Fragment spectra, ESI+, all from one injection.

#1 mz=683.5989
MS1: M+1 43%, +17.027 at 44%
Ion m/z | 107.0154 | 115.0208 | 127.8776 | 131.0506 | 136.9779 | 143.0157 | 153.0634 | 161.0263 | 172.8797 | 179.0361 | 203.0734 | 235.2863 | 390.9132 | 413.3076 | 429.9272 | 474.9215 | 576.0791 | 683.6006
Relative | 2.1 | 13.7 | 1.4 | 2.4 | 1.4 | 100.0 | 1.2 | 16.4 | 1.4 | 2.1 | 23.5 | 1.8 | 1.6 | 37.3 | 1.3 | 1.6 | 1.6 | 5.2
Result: [M+H]+ of C42H82O4S; a weak lead is octadecyl 3-(3-octadecoxy-3-oxopropyl)sulfanylpropanoate, CCCCCCCCCCCCCCCCCCOC(=O)CCSCCC(=O)OCCCCCCCCCCCCCCCCCC or something close to it. It comes off at 27.5 min. CE 25.
Possible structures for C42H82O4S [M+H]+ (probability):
octadecyl 3-(3-octadecoxy-3-oxopropyl)sulfanylpropanoate, CCCCCCCCCCCCCCCCCCOC(=O)CCSCCC(=O)OCCCCCCCCCCCCCCCCCC (60%)
other (40%)

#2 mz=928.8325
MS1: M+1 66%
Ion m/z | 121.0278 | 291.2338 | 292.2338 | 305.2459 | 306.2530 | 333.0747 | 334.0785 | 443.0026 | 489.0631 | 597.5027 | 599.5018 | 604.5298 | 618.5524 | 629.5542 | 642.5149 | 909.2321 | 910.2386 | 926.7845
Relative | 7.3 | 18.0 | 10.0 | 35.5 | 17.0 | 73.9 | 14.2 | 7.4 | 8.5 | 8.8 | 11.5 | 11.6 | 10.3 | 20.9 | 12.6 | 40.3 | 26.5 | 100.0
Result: Tentative composition C59H110NO6+. This scan alone may not settle the call. It comes off at 27.6 min. CE 25.

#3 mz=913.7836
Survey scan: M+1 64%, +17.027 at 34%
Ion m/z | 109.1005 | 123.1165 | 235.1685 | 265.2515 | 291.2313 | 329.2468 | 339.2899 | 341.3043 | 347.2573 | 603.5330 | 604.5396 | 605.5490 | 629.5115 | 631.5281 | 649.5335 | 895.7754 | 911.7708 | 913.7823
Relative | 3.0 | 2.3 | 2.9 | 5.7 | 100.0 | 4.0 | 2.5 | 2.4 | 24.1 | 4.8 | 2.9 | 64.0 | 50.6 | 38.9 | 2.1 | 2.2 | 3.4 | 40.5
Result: Likely formula C58H104O7 ([M+H]+, ion C58H105O7+). It comes off at 27.6 min. CE 25.
Possible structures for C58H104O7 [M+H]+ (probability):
CCCCCCCCC=CCCCCCCCC(=O)OC(COC(=O)CCCCCCCCCCCCCCCCC)COC(=O)CCCCCCCCc1oc(CCCCC)cc1C (in silico) (15%)
other (85%)

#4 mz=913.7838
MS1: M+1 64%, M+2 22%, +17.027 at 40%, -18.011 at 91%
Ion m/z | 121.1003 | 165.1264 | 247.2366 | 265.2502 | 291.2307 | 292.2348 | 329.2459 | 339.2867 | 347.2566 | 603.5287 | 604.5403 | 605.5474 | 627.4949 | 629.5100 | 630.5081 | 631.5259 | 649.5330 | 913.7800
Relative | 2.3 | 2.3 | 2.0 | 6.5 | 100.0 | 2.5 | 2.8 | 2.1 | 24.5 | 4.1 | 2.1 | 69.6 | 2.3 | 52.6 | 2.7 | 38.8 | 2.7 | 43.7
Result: Likely formula C58H104O7 ([M+H]+, ion C58H105O7+). It comes off at 27.7 min. CE 25.
Possible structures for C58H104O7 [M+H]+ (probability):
CCCCCCCCC=CCCCCCCCC(=O)OC(COC(=O)CCCCCCCCCCCCCCCCC)COC(=O)CCCCCCCCc1oc(CCCCC)cc1C (in silico) (15%)
other (85%)

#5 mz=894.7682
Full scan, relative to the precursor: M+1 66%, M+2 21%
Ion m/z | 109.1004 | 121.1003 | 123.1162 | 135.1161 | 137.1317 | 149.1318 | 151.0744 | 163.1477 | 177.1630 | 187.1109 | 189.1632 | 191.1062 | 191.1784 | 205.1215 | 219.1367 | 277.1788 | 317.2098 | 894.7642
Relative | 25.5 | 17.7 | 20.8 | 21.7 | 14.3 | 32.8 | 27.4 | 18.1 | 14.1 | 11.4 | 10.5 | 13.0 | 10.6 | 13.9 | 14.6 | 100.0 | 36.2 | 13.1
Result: Unassigned. It comes off at 27.8 min. CE 25.

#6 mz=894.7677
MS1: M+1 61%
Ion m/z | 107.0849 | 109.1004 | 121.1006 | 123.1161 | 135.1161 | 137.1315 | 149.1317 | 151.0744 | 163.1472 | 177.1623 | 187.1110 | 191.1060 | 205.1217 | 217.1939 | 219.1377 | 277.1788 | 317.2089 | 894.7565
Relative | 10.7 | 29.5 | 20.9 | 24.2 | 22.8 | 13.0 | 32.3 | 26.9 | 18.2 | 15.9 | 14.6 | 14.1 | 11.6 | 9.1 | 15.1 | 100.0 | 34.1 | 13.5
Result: Unassigned. It comes off at 27.8 min. CE 25.

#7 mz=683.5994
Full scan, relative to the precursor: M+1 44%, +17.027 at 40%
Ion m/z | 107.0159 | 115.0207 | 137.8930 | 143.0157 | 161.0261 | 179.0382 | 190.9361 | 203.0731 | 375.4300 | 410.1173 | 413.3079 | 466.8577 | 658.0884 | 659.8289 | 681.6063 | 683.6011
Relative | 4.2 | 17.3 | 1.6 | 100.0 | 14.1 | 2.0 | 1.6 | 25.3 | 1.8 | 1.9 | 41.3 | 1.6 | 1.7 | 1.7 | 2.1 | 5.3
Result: [M+H]+ of C42H82O4S; a weak lead is octadecyl 3-(3-octadecoxy-3-oxopropyl)sulfanylpropanoate, CCCCCCCCCCCCCCCCCCOC(=O)CCSCCC(=O)OCCCCCCCCCCCCCCCCCC or something close to it. It comes off at 27.9 min. CE 25.
Possible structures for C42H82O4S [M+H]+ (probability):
octadecyl 3-(3-octadecoxy-3-oxopropyl)sulfanylpropanoate, CCCCCCCCCCCCCCCCCCOC(=O)CCSCCC(=O)OCCCCCCCCCCCCCCCCCC (60%)
other (40%)

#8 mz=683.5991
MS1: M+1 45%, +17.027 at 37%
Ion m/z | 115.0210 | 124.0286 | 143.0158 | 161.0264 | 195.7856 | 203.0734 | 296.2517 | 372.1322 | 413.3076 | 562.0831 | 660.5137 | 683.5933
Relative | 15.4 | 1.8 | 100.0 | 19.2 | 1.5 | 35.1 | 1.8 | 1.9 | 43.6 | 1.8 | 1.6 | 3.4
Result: [M+H]+ of C42H82O4S; a weak lead is octadecyl 3-(3-octadecoxy-3-oxopropyl)sulfanylpropanoate, CCCCCCCCCCCCCCCCCCOC(=O)CCSCCC(=O)OCCCCCCCCCCCCCCCCCC or something close to it. It comes off at 28.0 min. CE 25.
Possible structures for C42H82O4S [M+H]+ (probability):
octadecyl 3-(3-octadecoxy-3-oxopropyl)sulfanylpropanoate, CCCCCCCCCCCCCCCCCCOC(=O)CCSCCC(=O)OCCCCCCCCCCCCCCCCCC (60%)
other (40%)

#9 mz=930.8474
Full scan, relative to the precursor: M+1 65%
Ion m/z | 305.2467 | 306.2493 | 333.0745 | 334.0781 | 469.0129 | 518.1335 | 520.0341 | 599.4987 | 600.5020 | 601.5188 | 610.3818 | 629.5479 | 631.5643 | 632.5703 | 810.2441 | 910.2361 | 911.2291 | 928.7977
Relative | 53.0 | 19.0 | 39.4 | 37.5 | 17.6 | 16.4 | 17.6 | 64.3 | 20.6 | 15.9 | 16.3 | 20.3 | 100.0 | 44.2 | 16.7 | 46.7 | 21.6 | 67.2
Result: The ion is C59H112NO6+. This scan alone may not settle the call. It comes off at 28.0 min. CE 25.

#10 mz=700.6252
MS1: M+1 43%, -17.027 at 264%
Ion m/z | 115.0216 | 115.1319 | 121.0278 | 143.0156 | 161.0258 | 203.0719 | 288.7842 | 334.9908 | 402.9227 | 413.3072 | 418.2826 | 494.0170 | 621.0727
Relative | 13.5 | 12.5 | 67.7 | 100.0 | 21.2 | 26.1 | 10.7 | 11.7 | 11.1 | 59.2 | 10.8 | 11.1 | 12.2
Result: Tentative composition C42H86NO4S+. Another ion of the same compound would help confirm this. It comes off at 28.1 min. CE 25.

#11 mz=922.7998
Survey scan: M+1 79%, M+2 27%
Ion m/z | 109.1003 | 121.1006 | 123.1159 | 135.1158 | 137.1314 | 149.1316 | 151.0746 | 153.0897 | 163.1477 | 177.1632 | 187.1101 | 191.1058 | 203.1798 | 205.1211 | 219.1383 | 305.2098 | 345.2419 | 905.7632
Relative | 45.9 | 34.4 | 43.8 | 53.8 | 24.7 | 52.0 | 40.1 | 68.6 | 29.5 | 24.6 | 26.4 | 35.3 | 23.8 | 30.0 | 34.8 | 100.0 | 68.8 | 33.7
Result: Not annotated. It comes off at 28.1 min. CE 25.

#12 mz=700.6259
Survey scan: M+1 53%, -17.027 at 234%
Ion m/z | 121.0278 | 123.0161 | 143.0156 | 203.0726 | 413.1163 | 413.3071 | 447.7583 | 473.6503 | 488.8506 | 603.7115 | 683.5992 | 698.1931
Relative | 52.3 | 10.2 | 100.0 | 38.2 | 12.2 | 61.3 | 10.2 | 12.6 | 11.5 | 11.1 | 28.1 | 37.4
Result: Tentative composition C42H86NO4S+. Another ion of the same compound would help confirm this. It comes off at 28.1 min. CE 25.

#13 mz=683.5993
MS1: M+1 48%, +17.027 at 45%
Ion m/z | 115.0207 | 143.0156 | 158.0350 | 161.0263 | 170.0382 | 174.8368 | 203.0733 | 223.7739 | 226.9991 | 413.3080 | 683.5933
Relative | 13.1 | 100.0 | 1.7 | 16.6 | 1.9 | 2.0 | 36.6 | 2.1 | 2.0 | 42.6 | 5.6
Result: [M+H]+ of C42H82O4S; a weak lead is octadecyl 3-(3-octadecoxy-3-oxopropyl)sulfanylpropanoate, CCCCCCCCCCCCCCCCCCOC(=O)CCSCCC(=O)OCCCCCCCCCCCCCCCCCC or something close to it. It comes off at 28.3 min. CE 25.
Possible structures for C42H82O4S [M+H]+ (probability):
octadecyl 3-(3-octadecoxy-3-oxopropyl)sulfanylpropanoate, CCCCCCCCCCCCCCCCCCOC(=O)CCSCCC(=O)OCCCCCCCCCCCCCCCCCC (60%)
other (40%)

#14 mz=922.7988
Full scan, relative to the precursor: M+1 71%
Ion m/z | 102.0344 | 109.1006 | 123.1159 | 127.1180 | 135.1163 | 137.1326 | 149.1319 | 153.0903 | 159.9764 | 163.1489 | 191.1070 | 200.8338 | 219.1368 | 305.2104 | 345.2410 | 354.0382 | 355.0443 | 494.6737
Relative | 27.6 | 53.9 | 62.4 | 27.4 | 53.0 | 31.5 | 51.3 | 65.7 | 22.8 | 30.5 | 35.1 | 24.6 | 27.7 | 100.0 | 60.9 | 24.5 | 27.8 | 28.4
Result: Unknown. It comes off at 28.3 min. CE 25.

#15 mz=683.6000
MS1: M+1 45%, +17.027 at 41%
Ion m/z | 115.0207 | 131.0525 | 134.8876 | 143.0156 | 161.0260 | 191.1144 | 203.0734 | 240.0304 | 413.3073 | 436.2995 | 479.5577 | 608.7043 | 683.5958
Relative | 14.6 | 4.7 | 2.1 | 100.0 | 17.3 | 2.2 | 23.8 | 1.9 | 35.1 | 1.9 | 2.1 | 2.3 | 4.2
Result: [M+H]+ of C42H82O4S; a weak lead is octadecyl 3-(3-octadecoxy-3-oxopropyl)sulfanylpropanoate, CCCCCCCCCCCCCCCCCCOC(=O)CCSCCC(=O)OCCCCCCCCCCCCCCCCCC or something close to it. It comes off at 28.3 min. CE 25.
Possible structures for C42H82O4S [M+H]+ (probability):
octadecyl 3-(3-octadecoxy-3-oxopropyl)sulfanylpropanoate, CCCCCCCCCCCCCCCCCCOC(=O)CCSCCC(=O)OCCCCCCCCCCCCCCCCCC (60%)
other (40%)

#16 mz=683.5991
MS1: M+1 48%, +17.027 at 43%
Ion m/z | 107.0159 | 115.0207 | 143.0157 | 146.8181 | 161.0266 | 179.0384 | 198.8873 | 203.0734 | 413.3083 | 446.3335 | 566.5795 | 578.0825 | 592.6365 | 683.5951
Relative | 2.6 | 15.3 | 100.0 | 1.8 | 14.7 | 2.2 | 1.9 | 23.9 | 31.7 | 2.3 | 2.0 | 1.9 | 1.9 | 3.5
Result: [M+H]+ of C42H82O4S; a weak lead is octadecyl 3-(3-octadecoxy-3-oxopropyl)sulfanylpropanoate, CCCCCCCCCCCCCCCCCCOC(=O)CCSCCC(=O)OCCCCCCCCCCCCCCCCCC or something close to it. It comes off at 28.4 min. CE 25.
Possible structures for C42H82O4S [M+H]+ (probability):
octadecyl 3-(3-octadecoxy-3-oxopropyl)sulfanylpropanoate, CCCCCCCCCCCCCCCCCCOC(=O)CCSCCC(=O)OCCCCCCCCCCCCCCCCCC (60%)
other (40%)

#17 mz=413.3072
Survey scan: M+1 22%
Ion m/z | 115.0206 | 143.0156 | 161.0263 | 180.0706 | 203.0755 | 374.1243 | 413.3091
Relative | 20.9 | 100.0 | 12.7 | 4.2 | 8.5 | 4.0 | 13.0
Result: Tentative composition C24H45O3S+. Possibly formed in the source. It comes off at 28.4 min. CE 25.

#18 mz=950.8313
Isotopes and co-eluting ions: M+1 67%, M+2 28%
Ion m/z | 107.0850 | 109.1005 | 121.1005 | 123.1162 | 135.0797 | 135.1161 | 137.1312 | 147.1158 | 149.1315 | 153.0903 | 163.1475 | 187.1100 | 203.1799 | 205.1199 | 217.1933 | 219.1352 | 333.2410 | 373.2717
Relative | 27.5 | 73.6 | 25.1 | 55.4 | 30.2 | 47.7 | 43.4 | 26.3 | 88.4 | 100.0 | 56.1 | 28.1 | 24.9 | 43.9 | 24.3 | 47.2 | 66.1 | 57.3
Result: No confident match or formula. It comes off at 28.5 min. CE 25.

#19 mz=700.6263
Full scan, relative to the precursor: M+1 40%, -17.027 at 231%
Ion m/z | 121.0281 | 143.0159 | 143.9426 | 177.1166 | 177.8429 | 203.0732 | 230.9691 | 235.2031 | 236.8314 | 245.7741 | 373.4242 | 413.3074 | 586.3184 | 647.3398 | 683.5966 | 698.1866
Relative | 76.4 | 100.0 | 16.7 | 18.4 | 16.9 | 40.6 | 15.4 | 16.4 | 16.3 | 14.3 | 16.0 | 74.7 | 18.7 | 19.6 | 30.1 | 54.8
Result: Neutral losses: NH3 to 683.5966. Tentative composition C42H86NO4S+. Another ion of the same compound would help confirm this. It comes off at 28.5 min. CE 25.

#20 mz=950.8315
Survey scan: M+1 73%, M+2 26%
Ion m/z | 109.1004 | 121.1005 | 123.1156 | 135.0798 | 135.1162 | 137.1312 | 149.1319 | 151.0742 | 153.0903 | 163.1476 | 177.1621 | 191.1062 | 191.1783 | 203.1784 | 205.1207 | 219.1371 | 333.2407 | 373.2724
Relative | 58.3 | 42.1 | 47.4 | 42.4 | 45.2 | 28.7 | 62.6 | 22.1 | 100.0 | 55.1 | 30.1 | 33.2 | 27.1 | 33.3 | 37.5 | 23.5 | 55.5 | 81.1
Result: Unassigned. It comes off at 28.6 min. CE 25.

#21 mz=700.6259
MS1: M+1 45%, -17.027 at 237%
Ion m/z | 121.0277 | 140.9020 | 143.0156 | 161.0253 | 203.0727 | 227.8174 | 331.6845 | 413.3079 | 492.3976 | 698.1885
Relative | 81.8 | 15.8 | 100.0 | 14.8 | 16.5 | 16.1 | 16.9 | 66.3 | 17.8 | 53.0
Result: Tentative composition C42H86NO4S+. Another ion of the same compound would help confirm this. It comes off at 28.6 min. CE 25.

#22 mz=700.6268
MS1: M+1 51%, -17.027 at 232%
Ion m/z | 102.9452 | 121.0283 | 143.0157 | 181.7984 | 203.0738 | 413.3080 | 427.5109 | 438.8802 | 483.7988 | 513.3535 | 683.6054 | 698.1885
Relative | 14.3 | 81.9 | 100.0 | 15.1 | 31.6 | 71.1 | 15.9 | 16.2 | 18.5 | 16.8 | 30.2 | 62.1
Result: Tentative composition C42H86NO4S+. Another ion of the same compound would help confirm this. It comes off at 28.7 min. CE 25.

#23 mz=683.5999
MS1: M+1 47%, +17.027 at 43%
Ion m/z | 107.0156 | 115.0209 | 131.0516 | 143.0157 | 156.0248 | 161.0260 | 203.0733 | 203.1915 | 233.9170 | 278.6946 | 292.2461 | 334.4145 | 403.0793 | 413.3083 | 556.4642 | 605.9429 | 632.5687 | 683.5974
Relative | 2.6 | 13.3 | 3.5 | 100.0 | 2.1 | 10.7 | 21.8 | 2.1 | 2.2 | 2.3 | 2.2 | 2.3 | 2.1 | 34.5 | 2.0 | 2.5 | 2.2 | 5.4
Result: [M+H]+ of C42H82O4S; a weak lead is octadecyl 3-(3-octadecoxy-3-oxopropyl)sulfanylpropanoate, CCCCCCCCCCCCCCCCCCOC(=O)CCSCCC(=O)OCCCCCCCCCCCCCCCCCC or something close to it. It comes off at 28.7 min. CE 25.
Possible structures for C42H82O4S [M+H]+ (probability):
octadecyl 3-(3-octadecoxy-3-oxopropyl)sulfanylpropanoate, CCCCCCCCCCCCCCCCCCOC(=O)CCSCCC(=O)OCCCCCCCCCCCCCCCCCC (59%)
other (41%)

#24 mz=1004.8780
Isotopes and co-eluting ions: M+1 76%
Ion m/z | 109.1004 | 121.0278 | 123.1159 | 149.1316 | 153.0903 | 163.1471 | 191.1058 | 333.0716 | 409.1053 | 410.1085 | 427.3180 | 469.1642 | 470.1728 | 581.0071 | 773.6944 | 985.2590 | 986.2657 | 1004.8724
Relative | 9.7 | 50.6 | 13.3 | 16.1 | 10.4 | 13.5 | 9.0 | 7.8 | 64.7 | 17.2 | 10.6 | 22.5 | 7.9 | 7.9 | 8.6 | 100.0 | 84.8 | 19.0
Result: Not annotated. It comes off at 28.8 min. CE 25.

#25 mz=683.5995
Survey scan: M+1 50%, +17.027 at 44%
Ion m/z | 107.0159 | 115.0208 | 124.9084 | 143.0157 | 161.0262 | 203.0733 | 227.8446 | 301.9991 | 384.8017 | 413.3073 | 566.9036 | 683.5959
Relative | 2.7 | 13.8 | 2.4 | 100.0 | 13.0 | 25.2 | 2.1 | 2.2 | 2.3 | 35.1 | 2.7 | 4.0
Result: [M+H]+ of C42H82O4S; a weak lead is octadecyl 3-(3-octadecoxy-3-oxopropyl)sulfanylpropanoate, CCCCCCCCCCCCCCCCCCOC(=O)CCSCCC(=O)OCCCCCCCCCCCCCCCCCC or something close to it. It comes off at 28.8 min. CE 25.
Possible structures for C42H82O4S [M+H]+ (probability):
octadecyl 3-(3-octadecoxy-3-oxopropyl)sulfanylpropanoate, CCCCCCCCCCCCCCCCCCOC(=O)CCSCCC(=O)OCCCCCCCCCCCCCCCCCC (60%)
other (40%)

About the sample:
Species: Hevea guianensis
Instrument: Thermo LTQ XL
Study design: Latex lipidomes of six Hevea species and varieties were compared to find lipid differences that may underlie latex properties. H. brasiliensis was compared with related Hevea species, using three biological replicates per sample.
Method: positive mode, reversed phase C18
Material: latex
Sample: chromatography: Reversed phase; CERI L-column3 C18 Metal-Free column (100 x 2mm, 2µm)
Dataset: Comprehensive lipidomic analysis of six Hevea species and varieties related to latex biosynthesis
